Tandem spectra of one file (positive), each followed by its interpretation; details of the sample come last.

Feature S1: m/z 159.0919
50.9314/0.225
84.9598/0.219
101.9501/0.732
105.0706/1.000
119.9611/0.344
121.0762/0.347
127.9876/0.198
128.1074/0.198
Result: Ion formula probably C10H11N2+. Some main peaks are unassigned, so the spectrum may be mixed. Retention time: 1.2 min.

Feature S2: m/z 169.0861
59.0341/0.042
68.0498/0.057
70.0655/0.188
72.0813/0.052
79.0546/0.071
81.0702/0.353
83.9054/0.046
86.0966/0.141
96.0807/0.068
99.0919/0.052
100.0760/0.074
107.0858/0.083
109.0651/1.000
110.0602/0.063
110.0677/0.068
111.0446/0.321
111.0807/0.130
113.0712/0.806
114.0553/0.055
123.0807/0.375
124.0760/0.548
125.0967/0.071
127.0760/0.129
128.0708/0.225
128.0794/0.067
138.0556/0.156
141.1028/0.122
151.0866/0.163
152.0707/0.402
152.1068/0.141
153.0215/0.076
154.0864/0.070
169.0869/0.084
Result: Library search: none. No formula scored well. Mass differences fit C2H2O to 127.0760, CH2O2 to 123.0807, C2H4O2 to 109.0651. Small ions: 138.0556 C7H8NO2+, 128.0708 C6H10NO2+, 127.0760 C7H11O2+, 125.0967 C8H13O+, 124.0760 C7H10NO+, 123.0807 C8H11O+, 114.0553 C5H8NO2+, 113.0712 C5H9N2O+, 111.0807 C7H11O+, 111.0446 C6H7O2+, 110.0602 C6H8NO+, 109.0651 C7H9O+, 107.0858 C8H11+, 100.0760 C5H10NO+, 99.0919 C5H11N2+, 96.0807 C6H10N+, 81.0702 C6H9+, 79.0546 C6H7+. Retention time: 1.2 min.

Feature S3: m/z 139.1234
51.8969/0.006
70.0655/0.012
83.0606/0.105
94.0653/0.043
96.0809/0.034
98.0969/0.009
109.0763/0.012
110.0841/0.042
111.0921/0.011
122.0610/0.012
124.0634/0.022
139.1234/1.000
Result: Ion C8H15N2+, likely [M+H]+ of C8H14N2; structure open. Estimated probability 0.73. Retention time: 1.2 min.
Peak formulas, by exact mass: m/z 139.1234 precursor; m/z 111.0921 C6H11N2+ (loss of C2H4); m/z 109.0763 C6H9N2+ (loss of C2H6); m/z 98.0969 C6H12N+ (loss of C2H3N); m/z 96.0809 C6H10N+ (loss of C2H5N); m/z 94.0653 C6H8N+ (loss of C2H7N); m/z 83.0606 C4H7N2+ (loss of C4H8); m/z 70.0655 C4H8N+ (loss of C4H7N)
Structure candidates, most likely first: 0.15 C4mim, CCCCn1cc[n+](C)c1 as [M]+; 0.04 5-(2-methylbutyl)-1H-imidazole, CCC(C)Cc1cnc[nH]1 as [M+H]+; 0.81 none of these

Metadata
Sample origin: Homo sapiens
Mass spectrometer: Q Exactive
Sample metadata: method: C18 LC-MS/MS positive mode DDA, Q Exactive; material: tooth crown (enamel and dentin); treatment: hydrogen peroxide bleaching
Data set: phase 3 300 human teeth samples
Keywords: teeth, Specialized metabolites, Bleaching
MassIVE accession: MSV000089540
